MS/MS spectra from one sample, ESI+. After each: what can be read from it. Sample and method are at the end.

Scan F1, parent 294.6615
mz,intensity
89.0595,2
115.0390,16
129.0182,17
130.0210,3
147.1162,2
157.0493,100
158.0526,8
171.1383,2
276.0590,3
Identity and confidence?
No confident match or formula. Retention time: 640 s.

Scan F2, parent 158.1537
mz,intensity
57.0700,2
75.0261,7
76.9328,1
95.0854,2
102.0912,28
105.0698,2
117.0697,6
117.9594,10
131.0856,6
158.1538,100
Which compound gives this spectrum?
Best ion formula, uncertain: C9H20NO+. A better scan would help confirm this. Retention time: 640 s.

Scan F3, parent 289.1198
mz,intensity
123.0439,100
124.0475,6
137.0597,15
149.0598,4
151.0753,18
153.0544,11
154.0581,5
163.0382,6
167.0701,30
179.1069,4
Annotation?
Candidate ion formulas, none certain: C13H22O5P+ 0.58. Top candidate: [M+H]+ of C13H21O5P. If C13H22O5P+: assigned ions: 179.1069 C11H15O2+, 151.0753 C9H11O2+, 149.0598 C9H9O2+, 137.0597 C8H9O2+, 123.0439 C7H7O2+. Retention time: 642 s.

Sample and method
Organisms in the study include: Aspergillaceae sp., Meruliaceae sp.
MS platform: Q Exactive Plus
Sample: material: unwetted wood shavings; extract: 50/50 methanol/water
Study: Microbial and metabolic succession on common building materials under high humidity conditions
